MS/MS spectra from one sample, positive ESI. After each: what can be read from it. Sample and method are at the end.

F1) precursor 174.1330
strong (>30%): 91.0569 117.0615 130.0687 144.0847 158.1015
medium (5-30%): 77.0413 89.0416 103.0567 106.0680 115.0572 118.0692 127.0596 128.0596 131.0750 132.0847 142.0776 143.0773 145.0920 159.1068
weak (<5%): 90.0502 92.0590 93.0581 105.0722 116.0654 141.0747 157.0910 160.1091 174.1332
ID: Losses from the precursor: C3H6 to 132.0847, C4H8 to 118.0692. Formula candidates: C9H20NS+ 0.45. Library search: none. Eluted at 7.3 min.

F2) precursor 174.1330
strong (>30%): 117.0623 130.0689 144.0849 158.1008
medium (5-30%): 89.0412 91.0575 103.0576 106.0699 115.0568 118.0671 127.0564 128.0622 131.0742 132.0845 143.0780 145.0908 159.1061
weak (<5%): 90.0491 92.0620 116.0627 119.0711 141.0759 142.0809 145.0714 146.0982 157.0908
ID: Losses from the precursor: C3H6 to 132.0845, C5H8 to 106.0699. Formula: undetermined. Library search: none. Eluted at 7.3 min.

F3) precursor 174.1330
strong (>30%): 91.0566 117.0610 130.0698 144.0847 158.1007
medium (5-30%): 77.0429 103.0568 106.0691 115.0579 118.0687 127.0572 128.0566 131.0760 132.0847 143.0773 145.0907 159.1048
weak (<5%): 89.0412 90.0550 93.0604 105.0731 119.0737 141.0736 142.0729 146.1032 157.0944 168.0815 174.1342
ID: Ion formula probably C9H20NS+. This spectrum alone may not be enough to confirm it. Confidence 0.72. Eluted at 7.3 min.
Fragment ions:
  174.1342: C9H20NS+ precursor
  158.1007: C8H16NS+ loss of CH4
  144.0847: C7H14NS+ loss of C2H6
  132.0847: C6H14NS+ loss of C3H6
  130.0698: C6H12NS+ loss of C3H8
  118.0687: C5H12NS+ loss of C4H8
  115.0579: C6H11S+ loss of C3H9N
  106.0691: C4H12NS+ loss of C5H8
  77.0429: C3H9S+ loss of C6H11N

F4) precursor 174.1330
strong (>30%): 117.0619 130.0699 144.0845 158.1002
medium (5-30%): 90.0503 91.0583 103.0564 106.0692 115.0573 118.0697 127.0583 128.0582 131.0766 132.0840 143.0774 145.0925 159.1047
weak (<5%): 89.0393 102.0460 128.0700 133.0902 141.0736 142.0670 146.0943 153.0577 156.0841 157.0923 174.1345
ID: Losses from the precursor: C4H8 to 118.0697. Formula candidates: C9H20NS+ 0.48. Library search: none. Eluted at 7.3 min.

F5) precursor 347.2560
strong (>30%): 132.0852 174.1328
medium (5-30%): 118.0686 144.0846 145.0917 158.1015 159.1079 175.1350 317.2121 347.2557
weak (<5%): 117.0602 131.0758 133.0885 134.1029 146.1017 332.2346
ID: The ion at 174.1328 would be the monomer if this is a proton-bound dimer. Formula candidates: C21H35N2S+ 0.09. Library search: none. Eluted at 7.4 min.

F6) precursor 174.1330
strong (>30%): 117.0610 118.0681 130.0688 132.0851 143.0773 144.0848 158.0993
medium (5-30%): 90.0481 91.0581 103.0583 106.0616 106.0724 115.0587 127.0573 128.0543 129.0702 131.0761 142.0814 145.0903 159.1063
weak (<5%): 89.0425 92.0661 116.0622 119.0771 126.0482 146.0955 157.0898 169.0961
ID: Losses from the precursor: C3H6 to 132.0851, C3H9N to 115.0587. Formula: undetermined. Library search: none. Eluted at 7.4 min.

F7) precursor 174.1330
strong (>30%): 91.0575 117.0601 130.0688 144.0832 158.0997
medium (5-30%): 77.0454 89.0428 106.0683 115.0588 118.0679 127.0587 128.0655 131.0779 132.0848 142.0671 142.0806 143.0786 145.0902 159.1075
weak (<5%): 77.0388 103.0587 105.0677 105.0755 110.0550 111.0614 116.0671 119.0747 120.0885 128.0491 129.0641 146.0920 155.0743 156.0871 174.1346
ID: Losses from the precursor: C3H6 to 132.0848, C3H9N to 115.0588. Formula: undetermined. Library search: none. Eluted at 7.4 min.

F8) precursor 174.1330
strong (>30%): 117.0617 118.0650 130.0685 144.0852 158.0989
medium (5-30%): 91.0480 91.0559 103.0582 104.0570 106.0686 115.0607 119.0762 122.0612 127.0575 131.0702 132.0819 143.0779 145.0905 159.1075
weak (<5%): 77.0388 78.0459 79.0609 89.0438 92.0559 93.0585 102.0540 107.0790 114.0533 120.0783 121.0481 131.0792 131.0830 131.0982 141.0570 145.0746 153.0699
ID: Losses from the precursor: C5H8 to 106.0686. Formula: undetermined. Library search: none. Eluted at 7.4 min.

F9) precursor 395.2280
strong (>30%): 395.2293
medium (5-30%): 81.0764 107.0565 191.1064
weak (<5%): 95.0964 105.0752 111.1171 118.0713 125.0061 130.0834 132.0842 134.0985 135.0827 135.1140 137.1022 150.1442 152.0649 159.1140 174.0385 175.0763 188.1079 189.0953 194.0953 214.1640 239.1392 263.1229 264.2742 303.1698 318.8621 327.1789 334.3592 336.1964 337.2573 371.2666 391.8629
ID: Fragments with one fitting formula: 159.1140 C7H15N2O2+, 135.1140 C5H15N2O2+, 111.1171 C8H15+. Formula: undetermined. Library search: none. Eluted at 7.4 min.

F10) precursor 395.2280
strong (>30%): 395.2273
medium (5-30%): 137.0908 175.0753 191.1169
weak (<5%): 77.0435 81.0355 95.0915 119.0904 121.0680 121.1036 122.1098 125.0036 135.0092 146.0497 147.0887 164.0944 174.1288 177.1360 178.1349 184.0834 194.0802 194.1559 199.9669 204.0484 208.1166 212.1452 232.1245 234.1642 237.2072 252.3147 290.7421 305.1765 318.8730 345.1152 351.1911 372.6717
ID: Fragments with one fitting formula: 174.1288 C12H16N+, 164.0944 C7H10N5+. Formula: undetermined. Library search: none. Eluted at 7.4 min.

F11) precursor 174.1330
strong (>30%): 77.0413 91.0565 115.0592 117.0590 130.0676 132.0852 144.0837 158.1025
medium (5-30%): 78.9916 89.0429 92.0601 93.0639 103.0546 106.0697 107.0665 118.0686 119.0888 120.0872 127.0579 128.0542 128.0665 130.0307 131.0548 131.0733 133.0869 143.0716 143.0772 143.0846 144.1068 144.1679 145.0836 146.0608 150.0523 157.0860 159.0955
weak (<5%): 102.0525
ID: Losses from the precursor: C3H6 to 132.0852, C3H9N to 115.0592. Formula: undetermined. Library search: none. Eluted at 7.4 min.

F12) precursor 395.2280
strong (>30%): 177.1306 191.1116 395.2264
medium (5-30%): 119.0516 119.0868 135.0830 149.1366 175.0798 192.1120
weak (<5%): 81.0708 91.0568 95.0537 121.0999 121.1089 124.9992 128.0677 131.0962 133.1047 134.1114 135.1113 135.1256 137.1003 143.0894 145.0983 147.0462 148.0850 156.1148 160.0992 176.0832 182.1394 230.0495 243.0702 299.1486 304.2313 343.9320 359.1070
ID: Fragments with one fitting formula: 119.0868 C9H11+, 81.0708 C6H9+. Formula: undetermined. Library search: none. Eluted at 7.4 min.

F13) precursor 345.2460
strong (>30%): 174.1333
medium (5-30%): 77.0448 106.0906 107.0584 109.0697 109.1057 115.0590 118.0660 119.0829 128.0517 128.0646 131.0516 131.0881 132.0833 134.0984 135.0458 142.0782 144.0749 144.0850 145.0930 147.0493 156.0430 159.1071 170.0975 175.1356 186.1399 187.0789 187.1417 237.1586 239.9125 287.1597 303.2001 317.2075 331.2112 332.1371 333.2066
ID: Fragments with one fitting formula: 118.0660 C8H8N+. Formula: undetermined. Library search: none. Eluted at 7.5 min.

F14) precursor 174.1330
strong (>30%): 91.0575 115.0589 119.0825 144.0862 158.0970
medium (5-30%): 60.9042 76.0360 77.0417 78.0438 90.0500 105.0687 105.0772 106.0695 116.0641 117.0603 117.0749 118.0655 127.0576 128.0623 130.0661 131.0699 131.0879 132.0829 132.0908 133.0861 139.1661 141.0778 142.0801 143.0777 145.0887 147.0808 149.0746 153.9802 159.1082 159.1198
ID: Losses from the precursor: C3H9N to 115.0589, C5H8 to 106.0695. Formula: undetermined. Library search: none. Eluted at 7.5 min.

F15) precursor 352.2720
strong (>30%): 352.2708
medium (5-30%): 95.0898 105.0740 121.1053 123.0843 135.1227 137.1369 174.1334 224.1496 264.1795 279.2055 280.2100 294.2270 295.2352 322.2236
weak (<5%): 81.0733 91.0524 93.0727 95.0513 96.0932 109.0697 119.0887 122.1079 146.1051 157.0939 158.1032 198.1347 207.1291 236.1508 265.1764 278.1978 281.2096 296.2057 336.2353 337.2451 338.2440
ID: Ion formula probably C17H38NO6+. This spectrum alone may not be enough to confirm it. Eluted at 7.7 min.

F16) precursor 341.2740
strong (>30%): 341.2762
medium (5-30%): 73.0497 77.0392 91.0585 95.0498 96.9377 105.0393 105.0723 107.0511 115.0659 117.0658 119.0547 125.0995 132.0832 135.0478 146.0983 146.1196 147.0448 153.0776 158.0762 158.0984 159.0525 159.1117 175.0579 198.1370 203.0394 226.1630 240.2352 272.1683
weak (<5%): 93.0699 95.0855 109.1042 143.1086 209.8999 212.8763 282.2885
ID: Fragments with one fitting formula: 95.0855 C7H11+, 95.0498 C6H7O+, 93.0699 C7H9+, 77.0392 C6H5+. Formula: undetermined. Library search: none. Eluted at 7.7 min.

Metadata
Organism: Gaeumannomyces graminis
Acquired on: Xevo G2 Q-Tof
Preparation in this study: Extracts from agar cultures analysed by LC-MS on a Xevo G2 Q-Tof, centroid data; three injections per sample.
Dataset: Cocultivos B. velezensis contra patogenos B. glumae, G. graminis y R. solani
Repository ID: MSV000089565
